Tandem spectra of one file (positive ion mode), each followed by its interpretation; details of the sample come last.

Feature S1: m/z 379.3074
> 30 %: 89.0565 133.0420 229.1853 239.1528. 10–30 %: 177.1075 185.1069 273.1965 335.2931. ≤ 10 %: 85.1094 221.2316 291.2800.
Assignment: The ion is C20H43O6+. This scan alone may not settle the call. Some main peaks are unassigned, so the spectrum may be mixed. Retention 382 s.

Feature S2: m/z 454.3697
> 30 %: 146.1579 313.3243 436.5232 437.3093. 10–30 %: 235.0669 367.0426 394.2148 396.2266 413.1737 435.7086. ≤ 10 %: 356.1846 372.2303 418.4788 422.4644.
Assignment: Tentative composition C30H48NO2+. This scan alone may not settle the call. Some main peaks are unassigned, so the spectrum may be mixed. Retention 391 s.

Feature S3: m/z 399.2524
> 30 %: 199.0739 [C6H16O5P+] 232.1707. 10–30 %: 101.0965 [C6H13O+] 143.0112 [C2H8O5P+] 299.1631 [C12H28O6P+ (C6H12O lost)]. ≤ 10 %: 98.9847 [H4O4P+] 125.0003 [C2H6O4P+] 243.1007 [C8H20O6P+ (C10H20O lost)].
Assignment: [M+H]+ of C18H39O7P, probably Tri(butoxyethyl)phosphate, CCCCOCCOP(=O)(OCCOCCCC)OCCOCCCC. Likely class: Organic phosphoric acids and derivatives. (p = 0.89). Retention 364 s.
Chance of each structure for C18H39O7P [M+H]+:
- Tri(butoxyethyl)phosphate, CCCCOCCOP(=O)(OCCOCCCC)OCCOCCCC, p=89%
- something else, p=11%

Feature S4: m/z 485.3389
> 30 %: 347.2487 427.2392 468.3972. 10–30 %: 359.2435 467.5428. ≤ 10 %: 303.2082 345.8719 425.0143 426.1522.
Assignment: Tentative composition C29H45N2O4+. This scan alone may not settle the call. Some main peaks are unassigned, so the spectrum may be mixed. Retention 363 s.

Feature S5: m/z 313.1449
> 30 %: 149.0280 205.0877 [C12H13O3+ (C7H8O lost)]. 10–30 %: 239.0901. ≤ 10 %: 165.2033 183.2007 253.2617 268.2673.
Assignment: [M+H]+ of C19H20O4; a weak lead is Benzyl butyl phthalate, CCCCOC(=O)c1ccccc1C(=O)OCc1ccccc1 or something close to it. Likely class: Benzene and substituted derivatives. (p = 0.58). Retention 350 s.
Chance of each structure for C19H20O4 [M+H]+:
- Benzyl butyl phthalate, CCCCOC(=O)c1ccccc1C(=O)OCc1ccccc1, p=58%
- something else, p=42%

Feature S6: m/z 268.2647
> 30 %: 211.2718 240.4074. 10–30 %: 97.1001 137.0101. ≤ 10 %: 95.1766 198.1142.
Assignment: Tentative composition C17H34NO+. Some main peaks are unassigned, so the spectrum may be mixed. Retention 393 s.

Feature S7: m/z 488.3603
> 30 %: 133.0867 165.0918 [C10H13O2+] 277.2177 359.2081 [C18H31O7+ (C8H19N lost)] 488.3663 [C26H50NO7+ (precursor)]. 10–30 %: 121.0654 [C8H9O+] 177.1133 209.1185 [C12H17O3+] 233.1912 [C16H25O+] 471.3345 [C26H47O7+ (NH3 lost)]. ≤ 10 %: 147.0814 [C10H11O+] 271.1558 [C14H23O5+] 315.1822 [C16H27O6+ (C10H23NO lost)] 321.2417.
Assignment: [M+NH4]+ of C26H46O7, probably CC(C)(C)CC(C)(C)c1ccc(OCCOCCOCCOCCOCCOCCO)cc1. (p = 0.73). Retention 373 s.
Chance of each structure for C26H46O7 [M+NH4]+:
- CC(C)(C)CC(C)(C)c1ccc(OCCOCCOCCOCCOCCOCCO)cc1, p=73%
- something else, p=27%

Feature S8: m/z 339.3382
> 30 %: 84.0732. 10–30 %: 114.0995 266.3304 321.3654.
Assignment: The ion is C21H43N2O+. This scan alone may not settle the call. Some main peaks are unassigned, so the spectrum may be mixed. Retention 409 s.

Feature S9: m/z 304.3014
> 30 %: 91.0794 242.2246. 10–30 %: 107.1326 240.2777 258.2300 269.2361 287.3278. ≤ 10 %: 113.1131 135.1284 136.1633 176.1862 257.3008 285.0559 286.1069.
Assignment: Tentative composition C21H38N+. This scan alone may not settle the call. Some main peaks are unassigned, so the spectrum may be mixed. Retention 378 s.

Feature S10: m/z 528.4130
> 30 %: 133.0868 [C6H13O3+]. 10–30 %: 102.1284 177.1133 [C8H17O4+] 229.2179 [C14H29O2+]. ≤ 10 %: 117.0918 [C6H13O2+] 141.1648 [C10H21+] 185.1915 [C12H25O+].
Assignment: [M+NH4]+ of C26H54O9; a weak lead is CCCCCCCCCCOCCOCCOCCOCCOCCOCCOCCOCCO or something close to it. Likely class: Organooxygen compounds. (p = 0.53). Retention 361 s.
Chance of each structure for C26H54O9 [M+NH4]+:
- CCCCCCCCCCOCCOCCOCCOCCOCCOCCOCCOCCO, p=53%
- CC(C)CCCCCCCOCCOCCOCCOCCOCCOCCOCCOCCO, p=4%
- something else, p=43%

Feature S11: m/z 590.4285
> 30 %: 133.0864 165.0916 [C10H13O2+] 247.2067 [C17H27O+] 291.2329 [C19H31O2+]. 10–30 %: 121.0652 [C8H9O+] 147.0810 [C10H11O+] 177.1127 209.1178 [C12H17O3+] 590.4301 [C31H60NO9+ (precursor)]. ≤ 10 %: 131.0711 [C6H11O3+] 149.0967 [C10H13O+] 191.1073 [C12H15O2+] 335.2593 447.2584.
Assignment: [M+NH4]+ of C31H56O9; a weak lead is CCCCCCCCCc1ccc(OCCOCCOCCOCCOCCOCCOCCOCCO)cc1 or something close to it. (p = 0.52). Retention 405 s.
Chance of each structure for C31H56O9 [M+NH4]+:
- CCCCCCCCCc1ccc(OCCOCCOCCOCCOCCOCCOCCOCCO)cc1, p=32%
- CCCCCCC(C)(C)c1ccc(OCCOCCOCCOCCOCCOCCOCCOCCO)cc1, p=6%
- CCC(C)CCC(CC)c1ccc(OCCOCCOCCOCCOCCOCCOCCOCCO)cc1, p=4%
- CCCCC(CCCC)c1ccc(OCCOCCOCCOCCOCCOCCOCCOCCO)cc1, p=4%
- CCCCCC(C)(CC)c1ccc(OCCOCCOCCOCCOCCOCCOCCOCCO)cc1, p=3%
- something else, p=51%

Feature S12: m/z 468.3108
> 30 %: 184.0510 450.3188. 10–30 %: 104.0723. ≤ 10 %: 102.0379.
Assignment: The ion is C22H47NO7P+. This scan alone may not settle the call. Some main peaks are unassigned, so the spectrum may be mixed. Retention 384 s.

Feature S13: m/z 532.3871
> 30 %: 133.0867 165.0920 [C10H13O2+] 177.1132 233.1914 [C16H25O+] 277.2177 [C18H29O2+] 403.2349 [C20H35O8+ (C8H19N lost)]. 10–30 %: 121.0654 [C8H9O+] 147.0813 [C10H11O+] 209.1185 [C12H17O3+] 321.2445 515.3602 [C28H51O8+ (NH3 lost)] 532.3919 [C28H54NO8+ (precursor)]. ≤ 10 %: 315.1823 [C16H27O6+] 359.2081 [C18H31O7+ (C10H23NO lost)].
Assignment: [M+NH4]+ of C28H50O8, probably CC(C)(C)CC(C)(C)c1ccc(OCCOCCOCCOCCOCCOCCOCCO)cc1. Likely class: Benzene and substituted derivatives. (p = 0.74). Retention 365 s.
Chance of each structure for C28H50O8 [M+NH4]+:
- CC(C)(C)CC(C)(C)c1ccc(OCCOCCOCCOCCOCCOCCOCCO)cc1, p=74%
- something else, p=26%

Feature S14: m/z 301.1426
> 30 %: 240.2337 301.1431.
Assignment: Tentative composition C16H22NaO4+. This scan alone may not settle the call. Retention 370 s.

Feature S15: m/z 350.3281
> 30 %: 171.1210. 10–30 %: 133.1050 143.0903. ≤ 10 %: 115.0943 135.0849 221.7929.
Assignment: Tentative composition C19H44NO4+. The call may need more than this one scan. Some main peaks are unassigned, so the spectrum may be mixed. Retention 368 s.

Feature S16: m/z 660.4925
> 30 %: 133.0868 [C6H13O3+] 177.1133 [C8H17O4+]. 10–30 %: 117.0919 [C6H13O2+]. ≤ 10 %: 99.8828 128.8661 131.0711 [C6H11O3+] 141.1193 141.1646 [C10H21+] 229.2185 458.9689 578.1576.
Assignment: [M+NH4]+ of C32H66O12; a weak lead is CCCCCCCCCCOCCOCCOCCOCCOCCOCCOCCOCCOCCOCCOCCO or something close to it. Likely class: Organooxygen compounds. (p = 0.65). Retention 349 s.
Chance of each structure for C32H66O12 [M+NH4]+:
- CCCCCCCCCCOCCOCCOCCOCCOCCOCCOCCOCCOCCOCCOCCO, p=65%
- CC(C)CCCCCCCOCCOCCOCCOCCOCCOCCOCCOCCOCCOCCOCCO, p=3%
- something else, p=32%

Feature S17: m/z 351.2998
> 30 %: 290.2469 [C17H33NNaO+ (C2H7NO lost)] 351.2998 [C19H40N2NaO2+ (precursor)]. ≤ 10 %: 292.2625 [C17H35NNaO+ (C2H5NO lost)].
Assignment: Tentative composition C19H40N2NaO2+. Likely class: Fatty Acyls. (p = 0.68). Retention 396 s.
Chance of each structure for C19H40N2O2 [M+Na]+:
- N,N-dimethyl-3-(tetradecanoylamino)propan-1-amine oxide, CCCCCCCCCCCCCC(=O)NCCC[N+](C)(C)[O-], p=30%
- something else, p=70%

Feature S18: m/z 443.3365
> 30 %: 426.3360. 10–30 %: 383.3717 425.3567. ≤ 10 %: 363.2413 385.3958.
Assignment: Tentative composition C23H48NaO6+. Another ion of the same compound would help confirm this. Some main peaks are unassigned, so the spectrum may be mixed. Retention 376 s.

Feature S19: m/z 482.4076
> 30 %: 133.0865. 10–30 %: 177.1128 283.1761 [C12H27O7+ (C13H29N lost)]. ≤ 10 %: 97.1017 [C7H13+] 99.1173 [C7H15+] 111.1172 [C8H15+] 195.1234 [C8H19O5+] 239.1503 [C10H23O6+] 271.2641 465.3808 [C25H53O7+ (NH3 lost)].
Assignment: C25H56NO7+; most likely C25H52O7 as [M+NH4]+. No structure assigned. (p = 0.86). Retention 376 s.
Chance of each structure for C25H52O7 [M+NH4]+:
- CCCCCCCCCCCCCOCCOCCOCCOCCOCCOCCO, p=15%
- CCCCCCCCCCCC(C)OCCOCCOCCOCCOCCOCCO (in silico), p=8%
- something else, p=77%

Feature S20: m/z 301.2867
> 30 %: 240.2335 [C15H30NO+ (C2H7NO lost)] 301.2865 [C17H37N2O2+ (precursor)]. 10–30 %: 223.1129.
Assignment: [M+H]+ of C17H36N2O2; a weak lead is lauramidopropyl dimethylamine oxide, CCCCCCCCCCCC(=O)NCCC[N+](C)(C)[O-] or something close to it. (p = 0.51). Retention 391 s.
Chance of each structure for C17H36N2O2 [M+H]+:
- lauramidopropyl dimethylamine oxide, CCCCCCCCCCCC(=O)NCCC[N+](C)(C)[O-], p=51%
- something else, p=49%

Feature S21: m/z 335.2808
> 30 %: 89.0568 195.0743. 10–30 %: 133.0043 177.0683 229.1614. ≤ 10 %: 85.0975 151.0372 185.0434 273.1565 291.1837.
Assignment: The ion is C18H39O5+. This scan alone may not settle the call. Some main peaks are unassigned, so the spectrum may be mixed. Retention 388 s.

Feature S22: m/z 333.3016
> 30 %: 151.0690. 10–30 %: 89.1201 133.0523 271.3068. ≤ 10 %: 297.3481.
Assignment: Tentative composition C19H41O4+. This scan alone may not settle the call. Some main peaks are unassigned, so the spectrum may be mixed. Retention 372 s.

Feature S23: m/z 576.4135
> 30 %: 133.0867 [C6H13O3+] 165.0920 [C10H13O2+] 177.1132 [C8H17O4+] 233.1912 [C16H25O+] 277.2178 [C18H29O2+]. 10–30 %: 121.0655 [C8H9O+] 147.0815 [C10H11O+] 209.1186 [C12H17O3+] 447.2615 [C22H39O9+ (C8H19N lost)]. ≤ 10 %: 191.1077 [C12H15O2+] 221.1398 [C10H21O5+] 259.2075 [C18H27O+] 321.2439 559.3873 [C30H55O9+ (NH3 lost)].
Assignment: Tentatively Anapoe-X-114, CC(C)(C)CC(C)(C)c1ccc(OCCOCCOCCOCCOCCOCCOCCOCCO)cc1 (C30H54O9, [M+NH4]+). Likely class: Benzene and substituted derivatives. (p = 0.61). Retention 358 s.
Chance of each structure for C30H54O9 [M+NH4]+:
- Anapoe-X-114, CC(C)(C)CC(C)(C)c1ccc(OCCOCCOCCOCCOCCOCCOCCOCCO)cc1, p=61%
- something else, p=39%

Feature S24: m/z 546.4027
> 30 %: 121.0655 [C8H9O+] 133.0866 165.0920 [C10H13O2+] 247.2066 [C17H27O+] 291.2329 [C19H31O2+]. 10–30 %: 147.0811 [C10H11O+] 163.1107 177.1135 209.1186 [C12H17O3+] 403.2383. ≤ 10 %: 236.9834 265.1922 273.2215 335.2583.
Assignment: [M+NH4]+ of C29H52O8; a weak lead is CCCCCCCCCc1ccc(OCCOCCOCCOCCOCCOCCOCCO)cc1 or something close to it. (p = 0.51). Retention 342 s.
Chance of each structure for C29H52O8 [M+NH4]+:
- CCCCCCCCCc1ccc(OCCOCCOCCOCCOCCOCCOCCO)cc1, p=21%
- CCCCCCC(C)(C)c1ccc(OCCOCCOCCOCCOCCOCCOCCO)cc1, p=17%
- something else, p=62%

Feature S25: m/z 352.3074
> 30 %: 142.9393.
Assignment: Tentative composition C18H42NO5+. Another ion of the same compound would help confirm this. Some main peaks are unassigned, so the spectrum may be mixed. Retention 388 s.

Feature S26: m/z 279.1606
> 30 %: 149.0242 [C8H5O3+ (C8H18O lost)].
Assignment: C16H23O4+; most likely C16H22O4 as [M+H]+. No structure assigned. Likely class: Benzene and substituted derivatives. (p = 0.74). Retention 363 s.
Chance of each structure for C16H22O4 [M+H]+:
- Diisobutyl phthalate, CC(C)COC(=O)c1ccccc1C(=O)OCC(C)C, p=29%
- Dibutyl phthalate, CCCCOC(=O)c1ccccc1C(=O)OCCCC, p=6%
- Octyl hydrogen phthalate, CCCCCCCCOC(=O)c1ccccc1C(=O)O, p=5%
- something else, p=60%

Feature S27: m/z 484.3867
> 30 %: 133.0866 [C6H13O3+] 177.1131 [C8H17O4+]. 10–30 %: 229.2174 [C14H29O2+]. ≤ 10 %: 99.1173 [C7H15+] 117.0916 [C6H13O2+] 141.1646 [C10H21+] 185.1910 [C12H25O+] 221.1396 [C10H21O5+] 239.1501 [C10H23O6+] 273.2436 283.1774 [C12H27O7+] 327.2029 [C14H31O8+ (C10H23N lost)] 349.1268 467.3603 [C24H51O8+ (NH3 lost)].
Assignment: [M+NH4]+ of C24H50O8; a weak lead is CCCCCCCCCCOCCOCCOCCOCCOCCOCCOCCO or something close to it. (p = 0.55). Retention 367 s.
Chance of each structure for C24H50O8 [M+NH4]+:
- CCCCCCCCCCOCCOCCOCCOCCOCCOCCOCCO, p=55%
- CC(C)CCCCCCCOCCOCCOCCOCCOCCOCCOCCO, p=4%
- something else, p=41%

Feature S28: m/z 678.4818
> 30 %: 133.0864 [C6H13O3+] 247.2062 [C17H27O+] 291.2332 [C19H31O2+]. 10–30 %: 121.0652 [C8H9O+] 147.0806 [C10H11O+] 165.0909 [C10H13O2+] 177.1130 [C8H17O4+]. ≤ 10 %: 131.0715 [C6H11O3+] 149.0977 [C10H13O+] 175.0964 209.1189 [C12H17O3+] 221.1397 [C10H21O5+] 273.2229 [C19H29O+] 335.2614.
Assignment: [M+NH4]+ of C35H64O11; a weak lead is CCCCCCCCCc1ccc(OCCOCCOCCOCCOCCOCCOCCOCCOCCOCCO)cc1 or something close to it. Likely class: Phenol ethers. (p = 0.52). Retention 396 s.
Chance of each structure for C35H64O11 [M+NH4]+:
- CCCCCCCCCc1ccc(OCCOCCOCCOCCOCCOCCOCCOCCOCCOCCO)cc1, p=34%
- CC(C)CC(C)CC(C)c1ccc(OCCOCCOCCOCCOCCOCCOCCOCCOCCOCCO)cc1, p=6%
- CCC(C)CCC(CC)c1ccc(OCCOCCOCCOCCOCCOCCOCCOCCOCCOCCO)cc1, p=6%
- CCCCCCC(C)(C)c1ccc(OCCOCCOCCOCCOCCOCCOCCOCCOCCOCCO)cc1, p=4%
- CC(C)CCCCCCc1ccc(OCCOCCOCCOCCOCCOCCOCCOCCOCCOCCO)cc1, p=3%
- something else, p=47%

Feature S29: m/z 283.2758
> 30 %: 240.2336 [C15H30NO+ (C2H5N lost)] 254.2493 [C16H32NO+ (CH3N lost)] 283.2762 [C17H35N2O+ (precursor)]. ≤ 10 %: 101.1078 [C5H13N2+ (C12H22O lost)].
Assignment: C17H35N2O+; most likely C17H34N2O as [M+H]+. No structure assigned. (p = 0.88). Retention 339 s.
Chance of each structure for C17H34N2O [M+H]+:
- 1-(1,4-diazepan-1-yl)dodecan-1-one, CCCCCCCCCCCC(=O)N1CCCNCC1, p=10%
- N-methyl-N-pyrrolidin-3-yldodecanamide, CCCCCCCCCCCC(=O)N(C)C1CCNC1, p=4%
- something else, p=86%

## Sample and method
Species: Homo sapiens
MS platform: LTQ Orbitrap Velos
Preparation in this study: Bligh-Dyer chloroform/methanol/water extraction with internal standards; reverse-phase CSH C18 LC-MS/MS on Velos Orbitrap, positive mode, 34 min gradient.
Material: cells
Time: 48 h
Treatment: viral protein NSP7 plasmid
Strain: HEK293T
Dataset: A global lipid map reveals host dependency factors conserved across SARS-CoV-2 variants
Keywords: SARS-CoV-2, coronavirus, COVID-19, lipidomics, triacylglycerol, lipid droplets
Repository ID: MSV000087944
